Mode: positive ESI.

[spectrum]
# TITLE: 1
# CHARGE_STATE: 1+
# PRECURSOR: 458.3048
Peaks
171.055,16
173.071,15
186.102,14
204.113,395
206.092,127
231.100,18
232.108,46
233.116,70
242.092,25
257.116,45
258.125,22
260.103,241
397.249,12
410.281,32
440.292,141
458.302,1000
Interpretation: Ion formula probably C26H40N3O4+. This scan alone may not settle the call. Eluted at 3780 s.

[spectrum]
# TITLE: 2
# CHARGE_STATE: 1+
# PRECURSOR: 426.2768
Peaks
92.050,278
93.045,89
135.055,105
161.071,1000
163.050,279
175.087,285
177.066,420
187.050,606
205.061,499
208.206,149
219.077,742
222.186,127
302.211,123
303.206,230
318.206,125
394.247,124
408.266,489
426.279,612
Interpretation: Mass differences fit H2O to 408.266. Small ions: 93.045 C5H5N2+, 92.050 C6H6N+. No confident formula. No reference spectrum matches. Eluted at 3780 s.

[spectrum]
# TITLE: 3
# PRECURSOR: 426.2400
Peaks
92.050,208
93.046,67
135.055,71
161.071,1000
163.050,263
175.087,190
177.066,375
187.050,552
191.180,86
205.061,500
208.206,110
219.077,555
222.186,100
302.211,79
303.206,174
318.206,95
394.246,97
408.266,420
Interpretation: Likely formula C24H31N3O4 ([M+H]+, ion C24H32N3O4+). This scan alone may not settle the call. Eluted at 3780 s.
Peak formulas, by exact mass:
  222.186 C14H24NO+
  208.206 C14H26N+
  187.050 C10H7N2O2+
  177.066 C9H9N2O2+
  175.087 C10H11N2O+
  163.050 C8H7N2O2+
  161.071 C9H9N2O+
  135.055 C7H7N2O+
  93.046 C5H5N2+
  92.050 C6H6N+

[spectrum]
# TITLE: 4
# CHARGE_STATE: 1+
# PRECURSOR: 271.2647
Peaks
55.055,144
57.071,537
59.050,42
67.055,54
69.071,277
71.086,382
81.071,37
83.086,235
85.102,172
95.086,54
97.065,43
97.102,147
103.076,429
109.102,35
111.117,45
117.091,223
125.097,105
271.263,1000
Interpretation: Small ions: 117.091 C6H13O2+, 111.117 C8H15+, 103.076 C5H11O2+, 97.102 C7H13+, 85.102 C6H13+, 83.086 C6H11+, 71.086 C5H11+. No confident formula. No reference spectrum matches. Eluted at 3780 s.

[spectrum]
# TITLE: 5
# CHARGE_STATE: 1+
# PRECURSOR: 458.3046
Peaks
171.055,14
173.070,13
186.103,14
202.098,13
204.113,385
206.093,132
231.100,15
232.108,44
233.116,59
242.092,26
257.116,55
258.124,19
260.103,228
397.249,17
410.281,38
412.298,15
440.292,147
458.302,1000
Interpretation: Ion formula probably C26H40N3O4+. This scan alone may not settle the call. Eluted at 3781 s.

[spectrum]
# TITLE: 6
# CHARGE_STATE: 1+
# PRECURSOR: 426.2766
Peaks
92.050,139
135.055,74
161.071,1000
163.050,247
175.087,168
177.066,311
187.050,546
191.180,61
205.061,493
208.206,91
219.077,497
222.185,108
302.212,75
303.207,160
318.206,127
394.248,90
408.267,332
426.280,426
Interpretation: Mass differences fit H2O to 408.267. Small ions: 92.050 C6H6N+. No confident formula. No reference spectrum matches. Eluted at 3781 s.

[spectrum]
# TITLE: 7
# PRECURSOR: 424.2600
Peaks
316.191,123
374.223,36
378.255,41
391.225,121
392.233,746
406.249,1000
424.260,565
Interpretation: Mass differences fit H2O to 406.249, CH4O to 392.233. No confident formula. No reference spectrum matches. Eluted at 3781 s.

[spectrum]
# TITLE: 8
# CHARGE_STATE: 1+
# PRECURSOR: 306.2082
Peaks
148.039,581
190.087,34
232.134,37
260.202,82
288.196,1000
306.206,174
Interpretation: Ion formula probably C18H28NO3+. Eluted at 3782 s.

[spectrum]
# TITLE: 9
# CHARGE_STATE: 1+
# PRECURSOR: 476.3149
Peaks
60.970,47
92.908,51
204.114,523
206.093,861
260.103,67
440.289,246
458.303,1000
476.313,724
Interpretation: Ranked ion formulas (unconfirmed): C22H48NNaO6P+ (76% of fragment height). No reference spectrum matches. Eluted at 3782 s.

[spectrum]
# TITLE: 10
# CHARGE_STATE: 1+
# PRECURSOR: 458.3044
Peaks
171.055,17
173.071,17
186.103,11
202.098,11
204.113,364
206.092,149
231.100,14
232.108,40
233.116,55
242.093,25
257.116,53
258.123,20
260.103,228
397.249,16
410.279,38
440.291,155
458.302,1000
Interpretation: Ion formula probably C26H40N3O4+. This scan alone may not settle the call. Eluted at 3783 s.

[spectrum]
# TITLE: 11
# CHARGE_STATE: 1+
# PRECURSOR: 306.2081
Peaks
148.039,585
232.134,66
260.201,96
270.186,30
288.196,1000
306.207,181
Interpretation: Ion formula probably C18H28NO3+. Eluted at 3783 s.

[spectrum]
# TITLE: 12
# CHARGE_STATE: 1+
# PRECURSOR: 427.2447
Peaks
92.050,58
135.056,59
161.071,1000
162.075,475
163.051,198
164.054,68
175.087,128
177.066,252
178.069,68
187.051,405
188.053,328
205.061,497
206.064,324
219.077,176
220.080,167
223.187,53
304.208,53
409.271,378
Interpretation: Small ions: 135.056 C7H7N2O+, 92.050 C6H6N+. No confident formula. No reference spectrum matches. Eluted at 3783 s.

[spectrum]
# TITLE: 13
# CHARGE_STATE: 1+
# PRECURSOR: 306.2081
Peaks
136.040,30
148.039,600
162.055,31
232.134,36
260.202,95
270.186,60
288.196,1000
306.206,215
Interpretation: Ion formula probably C18H28NO3+. Eluted at 3784 s.

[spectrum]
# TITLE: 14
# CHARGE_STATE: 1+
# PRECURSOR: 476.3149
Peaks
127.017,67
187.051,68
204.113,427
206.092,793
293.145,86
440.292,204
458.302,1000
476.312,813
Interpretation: Ranked ion formulas (unconfirmed): C22H48NNaO6P+ (85% of fragment height). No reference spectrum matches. Eluted at 3785 s.

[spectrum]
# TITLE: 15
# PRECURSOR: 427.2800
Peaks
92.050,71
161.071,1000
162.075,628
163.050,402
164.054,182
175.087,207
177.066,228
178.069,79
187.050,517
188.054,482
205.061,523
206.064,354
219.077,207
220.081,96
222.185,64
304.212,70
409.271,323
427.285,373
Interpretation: Mass differences fit H2O to 409.271. Small ions: 92.050 C6H6N+. No confident formula. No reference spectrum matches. Eluted at 3785 s.

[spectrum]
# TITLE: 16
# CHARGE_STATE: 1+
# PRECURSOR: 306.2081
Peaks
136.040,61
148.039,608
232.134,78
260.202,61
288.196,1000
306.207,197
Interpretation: Ion formula probably C18H28NO3+. Eluted at 3786 s.

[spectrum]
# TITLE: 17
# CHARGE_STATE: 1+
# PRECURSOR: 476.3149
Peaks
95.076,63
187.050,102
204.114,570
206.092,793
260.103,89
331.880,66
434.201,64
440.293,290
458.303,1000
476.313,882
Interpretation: Ion formula probably C26H42N3O5+. Eluted at 3786 s.
Peak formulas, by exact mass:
  476.313 C26H42N3O5+ (precursor)
  458.303 C26H40N3O4+ (loss of H2O)
  440.293 C26H38N3O3+ (loss of 2 H2O)
  204.114 C11H14N3O+

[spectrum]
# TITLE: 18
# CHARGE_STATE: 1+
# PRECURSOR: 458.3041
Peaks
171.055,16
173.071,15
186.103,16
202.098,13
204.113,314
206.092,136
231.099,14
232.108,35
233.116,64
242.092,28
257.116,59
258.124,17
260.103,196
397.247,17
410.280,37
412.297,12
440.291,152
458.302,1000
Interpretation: Ion formula C26H40N3O4+; adduct and structure open. This scan alone may not settle the call. Eluted at 3787 s.

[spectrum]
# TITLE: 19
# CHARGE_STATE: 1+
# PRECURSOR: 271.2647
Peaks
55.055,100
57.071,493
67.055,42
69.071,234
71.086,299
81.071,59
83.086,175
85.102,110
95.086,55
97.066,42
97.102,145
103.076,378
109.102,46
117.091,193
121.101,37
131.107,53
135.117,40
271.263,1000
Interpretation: Small ions: 131.107 C7H15O2+, 117.091 C6H13O2+, 103.076 C5H11O2+, 97.102 C7H13+, 85.102 C6H13+, 83.086 C6H11+, 71.086 C5H11+, 69.071 C5H9+, 67.055 C5H7+. No confident formula. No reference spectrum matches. Eluted at 3787 s.

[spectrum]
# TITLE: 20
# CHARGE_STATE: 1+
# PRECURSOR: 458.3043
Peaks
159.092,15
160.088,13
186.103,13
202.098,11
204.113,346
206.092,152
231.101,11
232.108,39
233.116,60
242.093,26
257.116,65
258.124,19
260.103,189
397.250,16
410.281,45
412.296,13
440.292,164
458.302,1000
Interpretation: Ion formula C26H40N3O4+; adduct and structure open. This scan alone may not settle the call. Eluted at 3788 s.

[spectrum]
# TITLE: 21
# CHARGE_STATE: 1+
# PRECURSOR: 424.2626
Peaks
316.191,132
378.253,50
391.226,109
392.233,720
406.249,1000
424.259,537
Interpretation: Ion formula probably C25H34N3O3+. Eluted at 3789 s.

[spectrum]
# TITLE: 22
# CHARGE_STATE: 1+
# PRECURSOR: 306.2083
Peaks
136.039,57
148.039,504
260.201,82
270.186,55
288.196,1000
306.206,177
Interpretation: Ion formula probably C18H28NO3+. Eluted at 3789 s.

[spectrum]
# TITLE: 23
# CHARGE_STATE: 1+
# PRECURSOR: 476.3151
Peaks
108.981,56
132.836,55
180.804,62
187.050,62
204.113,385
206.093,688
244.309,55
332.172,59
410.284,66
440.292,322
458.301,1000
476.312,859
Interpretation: Ion formula probably C26H42N3O5+. Eluted at 3789 s.
Peak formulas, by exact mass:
  476.312 C26H42N3O5+ (precursor)
  440.292 C26H38N3O3+ (loss of 2 H2O)
  206.093 C10H12N3O2+
  204.113 C11H14N3O+
  187.050 C10H7N2O2+

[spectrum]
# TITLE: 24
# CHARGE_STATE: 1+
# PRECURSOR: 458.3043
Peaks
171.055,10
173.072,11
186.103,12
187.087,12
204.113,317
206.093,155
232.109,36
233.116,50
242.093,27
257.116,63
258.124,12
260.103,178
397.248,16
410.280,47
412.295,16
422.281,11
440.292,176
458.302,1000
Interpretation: Ion formula probably C26H40N3O4+. This scan alone may not settle the call. Eluted at 3790 s.

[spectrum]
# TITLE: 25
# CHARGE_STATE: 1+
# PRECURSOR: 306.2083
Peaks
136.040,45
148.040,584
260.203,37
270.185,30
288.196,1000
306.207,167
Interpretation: Ion formula probably C18H28NO3+. Eluted at 3790 s.

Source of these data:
Organism or sample type: Streptomyces coelicolor
Mass spectrometer: Diones UltiMate 3000
Preparation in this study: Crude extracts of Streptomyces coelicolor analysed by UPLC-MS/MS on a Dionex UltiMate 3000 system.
Dataset: Streptomyces data August 2019
